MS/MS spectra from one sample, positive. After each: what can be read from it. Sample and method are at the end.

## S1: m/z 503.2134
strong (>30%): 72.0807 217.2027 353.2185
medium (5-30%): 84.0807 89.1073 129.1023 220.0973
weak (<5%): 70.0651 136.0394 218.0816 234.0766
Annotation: Fragments with one fitting formula: 129.1023 C6H13N2O+, 89.1073 C4H13N2+, 84.0807 C5H10N+, 72.0807 C4H10N+. Commonly read as 84.0807 (lysine or pipecolate immonium), though other structures fit. tR 4.0 min.

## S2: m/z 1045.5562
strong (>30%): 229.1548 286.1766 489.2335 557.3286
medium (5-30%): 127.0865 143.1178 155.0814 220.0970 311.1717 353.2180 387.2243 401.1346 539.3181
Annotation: Fragments with one fitting formula: 155.0814 C7H11N2O2+, 143.1178 C7H15N2O+, 127.0865 C6H11N2O+. tR 4.0 min.

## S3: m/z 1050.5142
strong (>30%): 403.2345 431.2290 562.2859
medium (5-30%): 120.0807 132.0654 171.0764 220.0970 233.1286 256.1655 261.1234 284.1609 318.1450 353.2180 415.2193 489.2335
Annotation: Fragments with one fitting formula: 171.0764 C7H11N2O3+, 132.0654 C5H10NO3+, 120.0807 C8H10N+. tR 4.0 min.

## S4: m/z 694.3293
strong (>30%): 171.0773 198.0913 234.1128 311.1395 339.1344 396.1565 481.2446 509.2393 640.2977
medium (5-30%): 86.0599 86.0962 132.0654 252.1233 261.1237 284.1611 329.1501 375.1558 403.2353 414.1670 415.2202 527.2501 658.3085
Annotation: Ion formula probably C30H49N5NaO12+. This ion alone may not settle the call. Confidence 0.75. tR 4.1 min.
Peak formulas, by exact mass: 86.0599 = C4H8NO+ | 86.0962 = C5H12N+ | 132.0654 = C5H10NO3+ | 198.0913 = C13H12NO+ | 234.1128 = C13H16NO3+ | 252.1233 = C13H18NO4+ | 261.1237 = C14H17N2O3+ | 284.1611 = C13H22N3O4+ | 311.1395 = C18H19N2O3+ | 329.1501 = C18H21N2O4+ | 339.1344 = C19H19N2O4+ | 396.1565 = C9H26N5O12+ | 481.2446 = C25H37O9+

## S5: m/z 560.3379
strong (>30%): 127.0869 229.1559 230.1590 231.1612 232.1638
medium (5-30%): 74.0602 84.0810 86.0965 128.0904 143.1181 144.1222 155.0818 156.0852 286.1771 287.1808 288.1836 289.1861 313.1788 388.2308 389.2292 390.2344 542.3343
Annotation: Fragments with one fitting formula: 155.0818 C7H11N2O2+, 143.1181 C7H15N2O+, 127.0869 C6H11N2O+, 86.0965 C5H12N+, 84.0810 C5H10N+, 74.0602 C3H8NO+. Commonly read as 86.0965 (leucine or isoleucine immonium), though other structures fit. tR 4.0 min.

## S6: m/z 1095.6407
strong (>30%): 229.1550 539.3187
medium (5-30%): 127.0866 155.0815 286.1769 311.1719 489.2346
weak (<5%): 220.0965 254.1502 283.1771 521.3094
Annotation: Fragments with one fitting formula: 155.0815 C7H11N2O2+, 127.0866 C6H11N2O+. tR 4.0 min.

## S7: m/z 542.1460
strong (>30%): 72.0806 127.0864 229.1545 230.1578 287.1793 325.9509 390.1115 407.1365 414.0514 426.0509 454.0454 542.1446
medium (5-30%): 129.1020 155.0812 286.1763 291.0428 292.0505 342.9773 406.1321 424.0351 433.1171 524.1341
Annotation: Mass differences fit H2O to 524.1341. Fragments with one fitting formula: 155.0812 C7H11N2O2+, 129.1020 C6H13N2O+, 127.0864 C6H11N2O+, 72.0806 C4H10N+. tR 4.0 min.

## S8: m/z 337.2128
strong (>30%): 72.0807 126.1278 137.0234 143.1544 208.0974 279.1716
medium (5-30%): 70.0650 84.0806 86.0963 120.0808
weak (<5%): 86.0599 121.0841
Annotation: Ion formula probably C18H29N2O4+. This ion alone may not settle the call. Confidence 0.65. tR 4.0 min.
Peak formulas, by exact mass: 70.0650 = C4H8N+ | 72.0807 = C4H10N+ | 84.0806 = C5H10N+ | 86.0599 = C4H8NO+ | 86.0963 = C5H12N+ | 120.0808 = C8H10N+ | 126.1278 = C8H16N+ | 137.0234 = C7H5O3+ | 143.1544 = C8H19N2+ | 208.0974 = C11H14NO3+

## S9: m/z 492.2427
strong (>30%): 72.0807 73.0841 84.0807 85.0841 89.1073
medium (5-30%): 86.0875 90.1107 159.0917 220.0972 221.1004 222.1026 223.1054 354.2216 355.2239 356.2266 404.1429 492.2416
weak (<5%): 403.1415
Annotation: Fragments with one fitting formula: 159.0917 C10H11N2+, 89.1073 C4H13N2+, 84.0807 C5H10N+, 72.0807 C4H10N+. Commonly read as 84.0807 (lysine or pipecolate immonium), though other structures fit. tR 4.0 min.

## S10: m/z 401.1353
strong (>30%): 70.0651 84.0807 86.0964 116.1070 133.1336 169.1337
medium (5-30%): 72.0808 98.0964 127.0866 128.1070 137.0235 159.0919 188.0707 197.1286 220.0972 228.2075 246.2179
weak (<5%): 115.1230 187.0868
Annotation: Fragments with one fitting formula: 169.1337 C9H17N2O+, 159.0919 C10H11N2+, 133.1336 C6H17N2O+, 128.1070 C7H14NO+, 127.0866 C6H11N2O+, 116.1070 C6H14NO+, 98.0964 C6H12N+, 86.0964 C5H12N+, 84.0807 C5H10N+, 72.0808 C4H10N+, 70.0651 C4H8N+. Commonly read as 86.0964 (leucine or isoleucine immonium), 84.0807 (lysine or pipecolate immonium), 70.0651 (proline immonium), though other structures fit. Ranked ion formulas (unconfirmed): C20H21N2O7+, score 0.35; C15H26N2NaO7S+, score 0.09. tR 4.0 min.

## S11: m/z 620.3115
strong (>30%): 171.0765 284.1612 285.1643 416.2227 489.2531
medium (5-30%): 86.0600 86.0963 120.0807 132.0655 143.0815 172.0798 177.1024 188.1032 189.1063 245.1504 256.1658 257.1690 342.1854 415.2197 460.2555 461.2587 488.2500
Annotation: C29H43N6O9+; most likely C29H42N6O9 as [M+H]+. No structure assigned. Class: Carboxylic acids and derivatives. What was isolated is the M+1 isotope of that ion. Confidence 0.87. tR 4.1 min.

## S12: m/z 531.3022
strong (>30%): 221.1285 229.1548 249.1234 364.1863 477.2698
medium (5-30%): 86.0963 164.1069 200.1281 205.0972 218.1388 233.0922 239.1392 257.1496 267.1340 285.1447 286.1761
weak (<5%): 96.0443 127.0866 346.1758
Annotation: Mass differences fit 3 H2O to 477.2698. Fragments with one fitting formula: 164.1069 C10H14NO+, 86.0963 C5H12N+. tR 4.0 min.

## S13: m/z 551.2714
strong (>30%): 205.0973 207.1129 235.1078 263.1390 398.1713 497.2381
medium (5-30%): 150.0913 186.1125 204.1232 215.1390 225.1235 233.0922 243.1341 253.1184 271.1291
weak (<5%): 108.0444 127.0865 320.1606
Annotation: Mass differences fit 3 H2O to 497.2381. Fragments with one fitting formula: 150.0913 C9H12NO+. Ranked ion formulas (unconfirmed): C26H39N4O9+, score 0.26. tR 4.0 min.

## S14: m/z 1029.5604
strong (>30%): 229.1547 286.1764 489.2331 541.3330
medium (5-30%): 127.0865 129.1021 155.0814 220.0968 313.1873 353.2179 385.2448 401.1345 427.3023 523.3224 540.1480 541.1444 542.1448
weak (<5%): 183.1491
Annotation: Fragments with one fitting formula: 155.0814 C7H11N2O2+, 129.1021 C6H13N2O+, 127.0865 C6H11N2O+. tR 4.1 min.

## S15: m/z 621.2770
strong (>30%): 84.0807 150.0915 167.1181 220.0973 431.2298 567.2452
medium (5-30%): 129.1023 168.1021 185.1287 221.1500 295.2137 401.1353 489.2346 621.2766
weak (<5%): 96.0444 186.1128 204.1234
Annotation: Mass differences fit 3 H2O to 567.2452. Fragments with one fitting formula: 167.1181 C9H15N2O+, 150.0915 C9H12NO+, 129.1023 C6H13N2O+, 84.0807 C5H10N+. Commonly read as 84.0807 (lysine or pipecolate immonium), though other structures fit. Ranked ion formulas (unconfirmed): C29H41N4O11+, score 0.14. tR 4.0 min.

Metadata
Organism: Burkholderia
Mass spectrometer: Orbitrap ID-X
Study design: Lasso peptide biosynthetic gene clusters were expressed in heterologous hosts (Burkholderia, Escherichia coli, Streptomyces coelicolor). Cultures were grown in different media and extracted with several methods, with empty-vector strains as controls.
Run details: extract: butanol; medium: 2S4G; method: Orbitrap ID-X LC-MS/MS
Title: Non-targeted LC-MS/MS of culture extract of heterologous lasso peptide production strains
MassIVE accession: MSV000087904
